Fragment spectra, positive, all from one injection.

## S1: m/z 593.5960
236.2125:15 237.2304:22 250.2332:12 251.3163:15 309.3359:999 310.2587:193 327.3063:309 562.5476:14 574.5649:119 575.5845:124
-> Best ion formula, uncertain: C38H77N2O2+. This scan alone may not settle the call. Retention time: 23.9 min.

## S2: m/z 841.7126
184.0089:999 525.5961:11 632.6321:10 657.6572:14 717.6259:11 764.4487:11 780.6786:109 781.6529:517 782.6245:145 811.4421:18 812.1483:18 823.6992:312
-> Best ion formula, uncertain: C49H98N2O6P+. This scan alone may not settle the call. Retention time: 24.0 min.

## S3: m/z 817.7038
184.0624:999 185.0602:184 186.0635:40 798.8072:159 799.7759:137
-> Best ion formula, uncertain: C47H96N2O6P+. What was isolated is the M+2 isotope of that ion. Retention time: 24.0 min.

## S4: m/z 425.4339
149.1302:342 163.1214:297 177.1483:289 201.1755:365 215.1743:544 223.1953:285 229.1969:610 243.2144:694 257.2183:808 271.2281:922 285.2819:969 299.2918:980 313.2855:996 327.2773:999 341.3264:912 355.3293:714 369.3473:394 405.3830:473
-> Best ion formula, uncertain: C28H57O2+. Some main peaks are unassigned, so the spectrum may be mixed. Retention time: 24.1 min.

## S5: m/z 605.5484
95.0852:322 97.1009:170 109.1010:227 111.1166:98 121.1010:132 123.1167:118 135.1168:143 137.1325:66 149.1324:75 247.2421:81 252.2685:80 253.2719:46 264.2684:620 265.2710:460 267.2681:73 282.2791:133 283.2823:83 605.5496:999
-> Best ion formula, uncertain: C39H73O4+. This scan alone may not settle the call. Retention time: 24.2 min.
Peak formulas, by exact mass: 95.0852 C7H11+; 97.1009 C7H13+; 109.1010 C8H13+; 111.1166 C8H15+; 121.1010 C9H13+; 123.1167 C9H15+; 135.1168 C10H15+; 137.1325 C10H17+; 149.1324 C11H17+; 247.2421 C18H31+; 267.2681 C18H35O+; 605.5496 C39H73O4+ (precursor)

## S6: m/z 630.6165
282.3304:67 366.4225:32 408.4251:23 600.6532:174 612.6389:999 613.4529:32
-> The ion is C42H80NO2+. This scan alone may not settle the call. Some main peaks are unassigned, so the spectrum may be mixed. Retention time: 24.3 min.

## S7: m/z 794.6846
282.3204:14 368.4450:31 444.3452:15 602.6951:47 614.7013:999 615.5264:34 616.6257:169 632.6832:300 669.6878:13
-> The ion is C48H92NO7+. This scan alone may not settle the call. Some main peaks are unassigned, so the spectrum may be mixed. Retention time: 24.3 min.

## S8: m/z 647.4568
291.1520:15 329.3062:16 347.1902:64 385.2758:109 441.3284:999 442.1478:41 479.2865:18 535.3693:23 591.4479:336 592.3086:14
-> [M+H]+ of C42H63O3P; best candidate, uncertain: Irgafos 168, CC(C)(C)c1ccc(OP(Oc2ccc(C(C)(C)C)cc2C(C)(C)C)Oc2ccc(C(C)(C)C)cc2C(C)(C)C)c(C(C)(C)C)c1. Class: Benzene and substituted derivatives. This scan alone may not settle the call. Retention time: 24.5 min.
Chance of each structure for C42H63O3P [M+H]+: Irgafos 168, CC(C)(C)c1ccc(OP(Oc2ccc(C(C)(C)C)cc2C(C)(C)C)Oc2ccc(C(C)(C)C)cc2C(C)(C)C)c(C(C)(C)C)c1 53%; tris(3,5-ditert-butylphenyl) phosphite, CC(C)(C)c1cc(OP(Oc2cc(C(C)(C)C)cc(C(C)(C)C)c2)Oc2cc(C(C)(C)C)cc(C(C)(C)C)c2)cc(C(C)(C)C)c1 3%; other 44%

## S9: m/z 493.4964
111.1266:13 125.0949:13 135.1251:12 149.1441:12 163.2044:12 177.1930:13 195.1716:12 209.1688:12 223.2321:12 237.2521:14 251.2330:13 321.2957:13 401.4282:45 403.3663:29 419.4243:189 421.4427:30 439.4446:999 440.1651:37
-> Best ion formula, uncertain: C33H65O2+. This scan alone may not settle the call. Some main peaks are unassigned, so the spectrum may be mixed. Retention time: 24.6 min.

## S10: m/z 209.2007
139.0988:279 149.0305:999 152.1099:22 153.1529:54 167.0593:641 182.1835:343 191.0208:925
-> The ion is C13H25N2+. This scan alone may not settle the call. Some main peaks are unassigned, so the spectrum may be mixed. Retention time: 24.6 min.

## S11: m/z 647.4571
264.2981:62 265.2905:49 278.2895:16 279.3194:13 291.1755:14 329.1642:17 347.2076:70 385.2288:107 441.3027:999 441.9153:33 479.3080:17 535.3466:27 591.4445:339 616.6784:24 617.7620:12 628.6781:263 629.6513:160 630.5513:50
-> The ion is C42H64O3P+. This scan alone may not settle the call. Retention time: 24.7 min.

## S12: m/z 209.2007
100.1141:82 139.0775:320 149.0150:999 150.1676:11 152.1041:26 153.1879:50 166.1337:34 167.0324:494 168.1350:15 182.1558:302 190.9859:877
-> The ion is C13H25N2+. This scan alone may not settle the call. Some main peaks are unassigned, so the spectrum may be mixed. Retention time: 24.7 min.

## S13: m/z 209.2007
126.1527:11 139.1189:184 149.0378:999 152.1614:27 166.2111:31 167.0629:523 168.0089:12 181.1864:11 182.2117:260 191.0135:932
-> The ion is C13H25N2+. This scan alone may not settle the call. Some main peaks are unassigned, so the spectrum may be mixed. Retention time: 24.9 min.

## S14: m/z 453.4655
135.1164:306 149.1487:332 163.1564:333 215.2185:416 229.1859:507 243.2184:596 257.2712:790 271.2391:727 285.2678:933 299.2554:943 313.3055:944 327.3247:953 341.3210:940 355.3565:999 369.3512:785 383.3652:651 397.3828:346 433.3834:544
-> The ion is C30H61O2+. Some main peaks are unassigned, so the spectrum may be mixed. Retention time: 25.0 min.

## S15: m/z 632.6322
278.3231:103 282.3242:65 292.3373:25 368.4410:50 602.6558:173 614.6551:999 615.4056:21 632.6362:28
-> The ion is C42H82NO2+. This ion alone may not settle the call. Some main peaks are unassigned, so the spectrum may be mixed. Retention time: 25.1 min.

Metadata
Organism: Homo sapiens
Run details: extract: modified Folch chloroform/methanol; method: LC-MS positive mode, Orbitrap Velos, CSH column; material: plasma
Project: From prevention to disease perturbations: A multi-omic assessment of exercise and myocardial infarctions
